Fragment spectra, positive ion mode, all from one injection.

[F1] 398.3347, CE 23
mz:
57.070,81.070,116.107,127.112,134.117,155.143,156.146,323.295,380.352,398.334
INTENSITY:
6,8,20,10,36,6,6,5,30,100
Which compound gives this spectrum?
The ion is C24H45O4+. What was isolated is the M+1 isotope of that ion. Observed at 870 s.

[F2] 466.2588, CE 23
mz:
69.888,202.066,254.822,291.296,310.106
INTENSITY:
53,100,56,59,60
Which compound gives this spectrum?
Best ion formula, uncertain: C28H36NO5+. Observed at 875 s.

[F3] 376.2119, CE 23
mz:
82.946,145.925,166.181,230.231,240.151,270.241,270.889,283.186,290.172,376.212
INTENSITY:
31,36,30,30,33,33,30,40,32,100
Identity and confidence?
Best ion formula, uncertain: C21H30NO5+. This scan alone may not settle the call. Some main peaks are unassigned, so the spectrum may be mixed. Observed at 870 s.

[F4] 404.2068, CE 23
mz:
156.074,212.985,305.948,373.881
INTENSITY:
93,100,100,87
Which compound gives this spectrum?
Best ion formula, uncertain: C22H30NO6+. This scan alone may not settle the call. Some main peaks are unassigned, so the spectrum may be mixed. Observed at 872 s.

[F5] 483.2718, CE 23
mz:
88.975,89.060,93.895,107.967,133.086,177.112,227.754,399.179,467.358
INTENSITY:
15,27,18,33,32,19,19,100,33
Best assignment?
No confident formula. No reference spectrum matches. Observed at 872 s.

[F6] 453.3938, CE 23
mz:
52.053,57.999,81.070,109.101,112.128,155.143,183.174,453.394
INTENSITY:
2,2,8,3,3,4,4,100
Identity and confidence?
Best ion formula, uncertain: C28H53O4+. Observed at 881 s.
Candidates for C28H52O4 [M+H]+, with the chance of each: 0.11 [4-(decanoyloxymethyl)cyclohexyl]methyl decanoate, CCCCCCCCCC(=O)OCC1CCC(COC(=O)CCCCCCCCC)CC1; 0.04 [3-(decanoyloxymethyl)cyclohexyl]methyl decanoate, CCCCCCCCCC(=O)OCC1CCCC(COC(=O)CCCCCCCCC)C1; 0.03 didecyl cyclohexane-1,2-dicarboxylate, CCCCCCCCCCOC(=O)C1CCCCC1C(=O)OCCCCCCCCCC; 0.82 something else
Peaks: 81.070 C6H9+; 109.101 C8H13+; 155.143 C10H19O+; 183.174 C12H23O+; 453.394 C28H53O4+ precursor

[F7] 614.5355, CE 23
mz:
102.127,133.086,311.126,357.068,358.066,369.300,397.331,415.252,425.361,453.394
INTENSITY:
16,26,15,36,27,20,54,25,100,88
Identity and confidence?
The ion is C36H72NO6+. Observed at 875 s.

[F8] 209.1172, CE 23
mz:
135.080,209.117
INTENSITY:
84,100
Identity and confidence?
Likely formula C12H16O3 ([M+H]+, ion C12H17O3+). Observed at 874 s.
Peaks: 135.080 C9H11O+; 209.117 C12H17O3+ precursor

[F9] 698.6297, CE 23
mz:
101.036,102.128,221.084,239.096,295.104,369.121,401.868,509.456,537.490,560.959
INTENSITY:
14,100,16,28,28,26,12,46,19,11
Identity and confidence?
The ion is C42H84NO6+. Observed at 879 s.

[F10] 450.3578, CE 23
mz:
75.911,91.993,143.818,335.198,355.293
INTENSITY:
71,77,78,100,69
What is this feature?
Best ion formula, uncertain: C27H48NO4+. This scan alone may not settle the call. Some main peaks are unassigned, so the spectrum may be mixed. Observed at 877 s.

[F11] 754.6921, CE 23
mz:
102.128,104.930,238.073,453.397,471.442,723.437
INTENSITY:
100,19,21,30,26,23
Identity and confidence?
Best ion formula, uncertain: C46H92NO6+. Observed at 875 s.

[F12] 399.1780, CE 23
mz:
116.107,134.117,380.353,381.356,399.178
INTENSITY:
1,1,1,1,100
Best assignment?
Best ion formula, uncertain: C21H28NaO6+. Another ion of the same compound would help confirm this. Observed at 879 s.

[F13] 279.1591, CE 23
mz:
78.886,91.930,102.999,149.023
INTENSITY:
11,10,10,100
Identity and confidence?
Likely formula C16H22O4 ([M+H]+, ion C16H23O4+). Likely class: Benzene and substituted derivatives. Observed at 878 s.
Candidates for C16H22O4 [M+H]+, with the chance of each: 0.34 Dibutyl phthalate, CCCCOC(=O)c1ccccc1C(=O)OCCCC; 0.04 Diisobutyl phthalate, CC(C)COC(=O)c1ccccc1C(=O)OCC(C)C; 0.04 Octyl hydrogen phthalate, CCCCCCCCOC(=O)c1ccccc1C(=O)O; 0.58 something else
Peaks: 149.023 C8H5O3+

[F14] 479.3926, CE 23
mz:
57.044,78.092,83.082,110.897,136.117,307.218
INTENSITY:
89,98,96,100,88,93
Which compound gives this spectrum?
Best ion formula, uncertain: C29H52NO4+. What was isolated is the M+1 isotope of that ion. Observed at 870 s.

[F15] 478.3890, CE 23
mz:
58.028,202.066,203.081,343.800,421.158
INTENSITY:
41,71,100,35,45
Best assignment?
Best ion formula, uncertain: C29H52NO4+. Some main peaks are unassigned, so the spectrum may be mixed. Observed at 881 s.

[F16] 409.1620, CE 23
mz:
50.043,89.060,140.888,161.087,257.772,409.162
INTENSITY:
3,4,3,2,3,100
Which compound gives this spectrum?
Best ion formula, uncertain: C22H26NaO6+. Another ion of the same compound would help confirm this. Observed at 878 s.

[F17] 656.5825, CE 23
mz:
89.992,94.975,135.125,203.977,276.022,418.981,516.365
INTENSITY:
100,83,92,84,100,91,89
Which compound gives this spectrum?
Best ion formula, uncertain: C39H78NO6+. This scan alone may not settle the call. Some main peaks are unassigned, so the spectrum may be mixed. Observed at 872 s.

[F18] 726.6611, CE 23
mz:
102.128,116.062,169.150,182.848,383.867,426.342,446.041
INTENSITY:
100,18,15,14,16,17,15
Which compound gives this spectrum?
Best ion formula, uncertain: C44H88NO6+. Observed at 873 s.
Peaks: 116.062 C9H8+•

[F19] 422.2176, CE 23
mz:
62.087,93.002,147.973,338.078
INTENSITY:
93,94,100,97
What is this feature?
Best ion formula, uncertain: C22H32NO7+. This scan alone may not settle the call. Some main peaks are unassigned, so the spectrum may be mixed. Observed at 876 s.

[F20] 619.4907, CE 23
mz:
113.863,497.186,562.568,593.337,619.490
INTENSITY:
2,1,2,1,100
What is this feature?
The ion is C36H68NaO6+. Another ion of the same compound would help confirm this. Observed at 878 s.

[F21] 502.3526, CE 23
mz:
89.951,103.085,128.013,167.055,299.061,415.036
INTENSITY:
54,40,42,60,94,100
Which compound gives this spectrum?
Likely siloxane background ion. This scan alone may not settle the call. Observed at 872 s.

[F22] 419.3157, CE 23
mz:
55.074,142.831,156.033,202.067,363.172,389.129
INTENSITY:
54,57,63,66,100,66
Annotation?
Best ion formula, uncertain: C26H43O4+. This scan alone may not settle the call. Some main peaks are unassigned, so the spectrum may be mixed. Observed at 876 s.

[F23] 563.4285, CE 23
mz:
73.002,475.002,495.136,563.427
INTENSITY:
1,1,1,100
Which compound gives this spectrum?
Best ion formula, uncertain: C32H60NaO6+. This scan alone may not settle the call. Observed at 874 s.

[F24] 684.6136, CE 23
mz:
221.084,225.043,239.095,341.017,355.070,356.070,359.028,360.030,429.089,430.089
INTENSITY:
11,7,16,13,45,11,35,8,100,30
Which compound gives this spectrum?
Likely siloxane background ion. The spectrum may be mixed. Observed at 879 s.

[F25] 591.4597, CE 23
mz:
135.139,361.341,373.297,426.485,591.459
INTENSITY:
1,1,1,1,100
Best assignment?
Best ion formula, uncertain: C34H64NaO6+. This scan alone may not settle the call. Observed at 879 s.

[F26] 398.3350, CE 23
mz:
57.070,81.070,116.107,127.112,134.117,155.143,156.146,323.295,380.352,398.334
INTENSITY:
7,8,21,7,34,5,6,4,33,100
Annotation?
The ion is C24H45O4+. What was isolated is the M+1 isotope of that ion. Observed at 881 s.

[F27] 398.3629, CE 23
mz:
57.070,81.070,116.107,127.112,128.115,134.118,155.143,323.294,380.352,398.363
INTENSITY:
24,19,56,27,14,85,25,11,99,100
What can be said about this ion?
A weak lead: FA 18:1 amide of diisopropanolamine, C24H47NO3, [M+H]+. The spectrum may be mixed. Observed at 877 s.
Peaks: 57.070 C4H9+; 81.070 C6H9+; 116.107 C6H14NO+; 127.112 C8H15O+; 134.118 C6H16NO2+; 155.143 C10H19O+; 323.294 C21H39O2+; 380.352 C24H46NO2+; 398.363 C24H48NO3+ precursor

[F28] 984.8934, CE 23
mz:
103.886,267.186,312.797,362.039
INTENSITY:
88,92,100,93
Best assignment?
Best ion formula, uncertain: C63H118NO6+. This scan alone may not settle the call. Some main peaks are unassigned, so the spectrum may be mixed. Observed at 875 s.

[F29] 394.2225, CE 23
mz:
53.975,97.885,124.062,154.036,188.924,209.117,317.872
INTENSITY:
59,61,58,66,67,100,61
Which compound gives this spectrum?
Best ion formula, uncertain: C21H32NO6+. This scan alone may not settle the call. Observed at 875 s.

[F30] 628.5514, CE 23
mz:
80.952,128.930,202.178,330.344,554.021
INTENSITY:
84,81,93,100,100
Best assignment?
Best ion formula, uncertain: C37H74NO6+. This scan alone may not settle the call. Some main peaks are unassigned, so the spectrum may be mixed. Observed at 881 s.

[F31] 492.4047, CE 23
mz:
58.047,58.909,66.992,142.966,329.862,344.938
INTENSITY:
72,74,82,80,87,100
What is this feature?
Best ion formula, uncertain: C30H54NO4+. This scan alone may not settle the call. Some main peaks are unassigned, so the spectrum may be mixed. Observed at 873 s.

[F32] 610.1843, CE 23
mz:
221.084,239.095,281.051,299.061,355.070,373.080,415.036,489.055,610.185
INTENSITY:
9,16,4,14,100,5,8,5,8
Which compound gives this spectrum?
Likely siloxane background ion. Observed at 882 s.

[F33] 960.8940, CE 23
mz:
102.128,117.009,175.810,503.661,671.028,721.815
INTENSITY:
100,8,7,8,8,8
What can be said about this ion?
Best ion formula, uncertain: C61H118NO6+. This scan alone may not settle the call. Observed at 869 s.

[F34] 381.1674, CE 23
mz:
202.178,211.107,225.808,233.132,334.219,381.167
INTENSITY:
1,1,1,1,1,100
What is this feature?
Best ion formula, uncertain: C21H26NaO5+. Another ion of the same compound would help confirm this. Observed at 875 s.

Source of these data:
Source: Homo sapiens
Mass spectrometer: Thermo Orbitrap Exploris 240
Run details: time: 72 hours post infection; strain: HFF-hTERT fibroblasts; treatment: mock infection; material: cultured fibroblast cells; infection status: Uninfected; sample source: Primary human fibroblast cells (HFF)
Dataset: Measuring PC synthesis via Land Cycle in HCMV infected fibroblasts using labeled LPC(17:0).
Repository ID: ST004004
